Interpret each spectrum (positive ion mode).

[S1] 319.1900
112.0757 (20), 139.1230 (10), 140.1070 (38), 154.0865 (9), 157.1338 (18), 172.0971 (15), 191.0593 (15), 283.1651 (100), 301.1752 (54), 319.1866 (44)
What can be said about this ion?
Low-mass fragments fit 157.1338 C8H17N2O+, 154.0865 C8H12NO2+, 139.1230 C8H15N2+. It comes off at 53 s.

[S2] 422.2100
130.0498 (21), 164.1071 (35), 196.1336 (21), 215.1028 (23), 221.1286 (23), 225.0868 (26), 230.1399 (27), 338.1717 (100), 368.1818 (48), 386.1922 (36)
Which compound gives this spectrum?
Low-mass fragments fit 130.0498 C5H8NO3+. It comes off at 61 s.

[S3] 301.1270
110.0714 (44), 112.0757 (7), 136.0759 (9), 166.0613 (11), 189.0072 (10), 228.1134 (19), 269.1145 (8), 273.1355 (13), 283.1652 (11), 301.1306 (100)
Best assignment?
Low-mass fragments fit 136.0759 C8H10NO+. Often a marker: 136.0759 (tyrosine immonium); isomers are possible. It comes off at 82 s.

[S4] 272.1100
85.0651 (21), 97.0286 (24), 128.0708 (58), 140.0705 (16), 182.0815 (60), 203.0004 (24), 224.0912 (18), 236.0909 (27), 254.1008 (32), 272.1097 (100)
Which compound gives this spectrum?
Formula candidates: C10H19NNaO6+, score 0.36. Low-mass fragments fit 128.0708 C6H10NO2+, 85.0651 C5H9O+. It comes off at 83 s.

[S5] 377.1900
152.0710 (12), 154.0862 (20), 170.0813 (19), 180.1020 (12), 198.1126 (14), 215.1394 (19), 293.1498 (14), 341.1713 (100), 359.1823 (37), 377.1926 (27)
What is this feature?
Formula candidates: C16H29N2O8+, score 0.39. Low-mass fragments fit 152.0710 C8H10NO2+. It comes off at 86 s.

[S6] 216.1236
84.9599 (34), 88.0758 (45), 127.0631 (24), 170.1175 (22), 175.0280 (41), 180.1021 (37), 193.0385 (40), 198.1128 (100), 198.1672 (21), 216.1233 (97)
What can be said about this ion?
C10H18NO4+; most likely C10H17NO4 as [M+H]+. No structure assigned. It comes off at 92 s.
Peaks:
- 88.0758 = C4H10NO+
- 170.1175 = C9H16NO2+ loss of CH2O2
- 180.1021 = C10H14NO2+ loss of 2 H2O
- 198.1128 = C10H16NO3+ loss of H2O
- 216.1233 = precursor

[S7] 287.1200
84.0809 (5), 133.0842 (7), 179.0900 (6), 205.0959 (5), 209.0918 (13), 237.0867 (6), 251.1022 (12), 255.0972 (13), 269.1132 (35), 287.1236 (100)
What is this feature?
Low-mass fragments fit 84.0809 C5H10N+. Often a marker: 84.0809 (lysine or pipecolate immonium); isomers are possible. It comes off at 98 s.

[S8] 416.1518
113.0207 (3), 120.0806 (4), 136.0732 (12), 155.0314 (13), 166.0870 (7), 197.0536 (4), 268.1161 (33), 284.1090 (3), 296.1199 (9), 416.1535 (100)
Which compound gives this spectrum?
Low-mass fragments fit 166.0870 C9H12NO2+, 120.0806 C8H10N+. It comes off at 103 s.

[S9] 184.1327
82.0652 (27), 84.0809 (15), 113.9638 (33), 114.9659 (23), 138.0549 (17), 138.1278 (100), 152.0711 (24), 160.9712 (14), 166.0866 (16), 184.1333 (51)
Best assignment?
C10H18NO2+; most likely C10H17NO2 as [M+H]+. No structure assigned. It comes off at 105 s.

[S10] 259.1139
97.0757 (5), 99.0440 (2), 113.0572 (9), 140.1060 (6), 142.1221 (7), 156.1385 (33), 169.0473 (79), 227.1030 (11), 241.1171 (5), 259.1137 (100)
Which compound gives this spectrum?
Unknown. It comes off at 113 s.

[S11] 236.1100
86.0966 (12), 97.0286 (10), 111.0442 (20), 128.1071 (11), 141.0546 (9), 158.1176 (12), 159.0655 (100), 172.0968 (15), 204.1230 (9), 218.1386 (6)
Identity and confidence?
Low-mass fragments fit 86.0966 C5H12N+. It comes off at 114 s.

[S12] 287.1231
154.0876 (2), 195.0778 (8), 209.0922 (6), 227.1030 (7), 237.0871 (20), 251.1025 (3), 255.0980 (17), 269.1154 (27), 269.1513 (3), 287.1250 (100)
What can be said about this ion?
C12H19N2O6+; most likely C12H18N2O6 as [M+H]+. No structure assigned. This scan alone may not settle the call. It comes off at 115 s.
Peaks:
- 209.0922 = C10H13N2O3+ loss of C2H6O3
- 227.1030 = C10H15N2O4+ loss of C2H4O2
- 237.0871 = C11H13N2O4+ loss of CH6O2
- 251.1025 = C12H15N2O4+ loss of 2 H2O
- 255.0980 = C11H15N2O5+ loss of CH4O
- 287.1250 = precursor

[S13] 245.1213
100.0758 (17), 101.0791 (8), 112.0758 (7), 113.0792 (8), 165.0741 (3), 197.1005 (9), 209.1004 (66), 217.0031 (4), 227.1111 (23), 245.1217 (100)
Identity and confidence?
Best ion formula, uncertain: C11H18NO5+. What was isolated is the M+1 isotope of that ion. It comes off at 123 s.

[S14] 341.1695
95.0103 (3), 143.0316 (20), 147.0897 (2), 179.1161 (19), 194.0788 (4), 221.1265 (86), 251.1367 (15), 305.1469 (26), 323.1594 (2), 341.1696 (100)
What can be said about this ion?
Best ion formula, uncertain: C14H26N2NaO6+. This ion alone may not settle the call. It comes off at 123 s.
Peaks:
- 143.0316 = C4H8NaO4+
- 179.1161 = C8H16N2NaO+
- 194.0788 = C8H13NNaO3+
- 221.1265 = C10H18N2NaO2+
- 251.1367 = C11H20N2NaO3+ loss of C3H6O3
- 341.1696 = precursor

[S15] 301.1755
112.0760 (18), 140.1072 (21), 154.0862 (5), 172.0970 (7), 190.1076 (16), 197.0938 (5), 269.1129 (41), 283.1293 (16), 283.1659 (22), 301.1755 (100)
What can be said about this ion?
Ion formula C14H25N2O5+; adduct and structure open. This ion alone may not settle the call. It comes off at 124 s.
Peaks:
- 112.0760 = C6H10NO+
- 140.1072 = C8H14NO+
- 154.0862 = C8H12NO2+
- 172.0970 = C8H14NO3+
- 190.1076 = C8H16NO4+
- 283.1659 = C14H23N2O4+ loss of H2O
- 301.1755 = precursor

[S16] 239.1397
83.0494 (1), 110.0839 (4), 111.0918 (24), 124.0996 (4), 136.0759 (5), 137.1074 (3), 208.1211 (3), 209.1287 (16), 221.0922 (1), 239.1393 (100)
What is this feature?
Formula candidates: C12H19N2O3+, score 0.87. Top candidate: [M+H]+ of C12H18N2O3. If C12H19N2O3+: assigned ions: 209.1287 C11H17N2O2+, 137.1074 C8H13N2+, 136.0759 C8H10NO+, 111.0918 C6H11N2+, 83.0494 C5H7O+. Neutral losses: CH2O to 209.1287. It comes off at 132 s.

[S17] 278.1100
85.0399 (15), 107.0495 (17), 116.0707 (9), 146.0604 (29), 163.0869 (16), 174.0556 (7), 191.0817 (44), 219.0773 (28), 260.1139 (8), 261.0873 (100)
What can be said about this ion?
Low-mass fragments fit 116.0707 C5H10NO2+, 107.0495 C7H7O+, 85.0399 C3H5N2O+. It comes off at 138 s.

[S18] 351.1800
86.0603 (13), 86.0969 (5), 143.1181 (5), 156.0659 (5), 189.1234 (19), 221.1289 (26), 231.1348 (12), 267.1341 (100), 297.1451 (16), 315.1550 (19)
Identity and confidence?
Low-mass fragments fit 156.0659 C7H10NO3+, 143.1181 C7H15N2O+, 86.0603 C4H8NO+. It comes off at 151 s.

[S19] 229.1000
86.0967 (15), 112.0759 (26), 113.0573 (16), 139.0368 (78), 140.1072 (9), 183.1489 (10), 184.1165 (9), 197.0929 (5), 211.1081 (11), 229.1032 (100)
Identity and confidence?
Low-mass fragments fit 140.1072 C8H14NO+, 112.0759 C6H10NO+, 86.0967 C5H12N+. Often a marker: 86.0967 (leucine or isoleucine immonium); isomers are possible. It comes off at 154 s.

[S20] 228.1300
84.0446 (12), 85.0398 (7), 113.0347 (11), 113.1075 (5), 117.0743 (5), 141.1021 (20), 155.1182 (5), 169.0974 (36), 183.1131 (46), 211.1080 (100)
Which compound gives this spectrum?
Low-mass fragments fit 155.1182 C8H15N2O+, 113.1075 C6H13N2+. It comes off at 172 s.

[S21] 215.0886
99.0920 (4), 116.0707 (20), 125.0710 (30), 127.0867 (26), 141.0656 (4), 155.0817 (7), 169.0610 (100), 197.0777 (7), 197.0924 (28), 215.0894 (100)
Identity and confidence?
Low-mass fragments fit 169.0610 C7H9N2O3+. It comes off at 181 s.

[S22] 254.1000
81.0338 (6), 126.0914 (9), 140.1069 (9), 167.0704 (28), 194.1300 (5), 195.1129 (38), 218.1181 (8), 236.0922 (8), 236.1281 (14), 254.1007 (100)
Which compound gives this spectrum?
Low-mass fragments fit 81.0338 C5H5O+. It comes off at 193 s.

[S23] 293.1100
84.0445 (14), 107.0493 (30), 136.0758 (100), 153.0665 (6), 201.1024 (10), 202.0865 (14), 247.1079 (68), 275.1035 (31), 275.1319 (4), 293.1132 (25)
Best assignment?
Low-mass fragments fit 107.0493 C7H7O+, 84.0445 C4H6NO+. It comes off at 199 s.

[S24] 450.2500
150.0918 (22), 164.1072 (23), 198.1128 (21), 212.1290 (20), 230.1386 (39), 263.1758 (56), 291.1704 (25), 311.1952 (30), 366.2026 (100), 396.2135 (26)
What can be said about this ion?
Low-mass fragments fit 164.1072 C10H14NO+, 150.0918 C9H12NO+. It comes off at 208 s.

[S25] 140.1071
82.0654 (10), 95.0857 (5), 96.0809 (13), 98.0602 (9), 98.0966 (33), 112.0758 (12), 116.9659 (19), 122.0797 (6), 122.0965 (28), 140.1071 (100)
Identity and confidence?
C8H14NO+; most likely C8H13NO as [M+H]+. No structure assigned. It comes off at 212 s.
Structure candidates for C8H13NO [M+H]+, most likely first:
- 1-(2,3,4,5-tetrahydropyridin-6-yl)propan-2-one, CC(=O)CC1=NCCCC1 0.13
- 1-(1-methylpyrrolidin-2-ylidene)propan-2-one, CC(=O)C=C1CCCN1C 0.06
- something else 0.81
Peaks:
- 82.0654 = C5H8N+ loss of C3H6O
- 95.0857 = C7H11+ loss of CH3NO
- 96.0809 = C6H10N+ loss of C2H4O
- 98.0602 = C5H8NO+ loss of C3H6
- 98.0966 = C6H12N+ loss of C2H2O
- 112.0758 = C6H10NO+ loss of C2H4
- 122.0965 = C8H12N+ loss of H2O
- 140.1071 = precursor

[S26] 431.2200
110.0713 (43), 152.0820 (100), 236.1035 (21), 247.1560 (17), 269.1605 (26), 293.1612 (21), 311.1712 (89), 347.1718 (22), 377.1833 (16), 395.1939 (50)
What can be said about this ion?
Low-mass fragments fit 110.0713 C5H8N3+. Often a marker: 110.0713 (histidine immonium); isomers are possible. It comes off at 218 s.

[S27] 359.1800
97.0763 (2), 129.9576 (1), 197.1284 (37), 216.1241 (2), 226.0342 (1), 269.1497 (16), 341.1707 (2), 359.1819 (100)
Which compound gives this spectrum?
Best ion formula, uncertain: C16H27N2O7+. This ion alone may not settle the call. It comes off at 227 s.
Peaks:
- 97.0763 = C5H9N2+
- 197.1284 = C10H17N2O2+
- 216.1241 = C10H18NO4+
- 269.1497 = C13H21N2O4+ loss of C3H6O3
- 341.1707 = C16H25N2O6+ loss of H2O
- 359.1819 = precursor

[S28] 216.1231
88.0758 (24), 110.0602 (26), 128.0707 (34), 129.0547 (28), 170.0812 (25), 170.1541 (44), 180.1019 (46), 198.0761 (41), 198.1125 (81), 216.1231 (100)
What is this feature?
Best ion formula, uncertain: C10H18NO4+. It comes off at 228 s.
Peaks:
- 88.0758 = C4H10NO+
- 110.0602 = C6H8NO+
- 128.0707 = C6H10NO2+ loss of C4H8O2
- 129.0547 = C6H9O3+ loss of C4H9NO
- 170.0812 = C8H12NO3+ loss of C2H6O
- 180.1019 = C10H14NO2+ loss of 2 H2O
- 198.1125 = C10H16NO3+ loss of H2O
- 216.1231 = precursor

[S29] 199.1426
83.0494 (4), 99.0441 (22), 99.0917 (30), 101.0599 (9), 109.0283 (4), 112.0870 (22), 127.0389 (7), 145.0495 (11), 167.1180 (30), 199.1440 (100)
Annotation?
Low-mass fragments fit 101.0599 C5H9O2+, 99.0917 C5H11N2+, 83.0494 C5H7O+. It comes off at 229 s.

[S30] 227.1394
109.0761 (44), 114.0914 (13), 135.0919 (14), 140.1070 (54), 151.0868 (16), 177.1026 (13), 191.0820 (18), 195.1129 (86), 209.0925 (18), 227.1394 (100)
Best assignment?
C11H19N2O3+; most likely C11H18N2O3 as [M+H]+. No structure assigned. It comes off at 231 s.
Structure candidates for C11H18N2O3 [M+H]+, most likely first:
- O=c1n(CCO)c2c(n1CCO)CCCC2 0.08
- COC(=O)CC1NC2CCCCC2NC1=O 0.04
- something else 0.88
Peaks:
- 109.0761 = C6H9N2+
- 114.0914 = C6H12NO+
- 135.0919 = C8H11N2+ loss of C3H8O3
- 140.1070 = C8H14NO+ loss of C3H5NO2
- 151.0868 = C8H11N2O+ loss of C3H8O2
- 177.1026 = C10H13N2O+ loss of CH6O2
- 195.1129 = C10H15N2O2+ loss of CH4O
- 227.1394 = precursor

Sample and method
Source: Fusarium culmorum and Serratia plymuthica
Instrument: Q-Exactive
Preparation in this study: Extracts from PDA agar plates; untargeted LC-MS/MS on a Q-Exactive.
Medium: PDA agar
Treatment: co-culture interaction zone
Project: Fusarium - Serratia Interaction
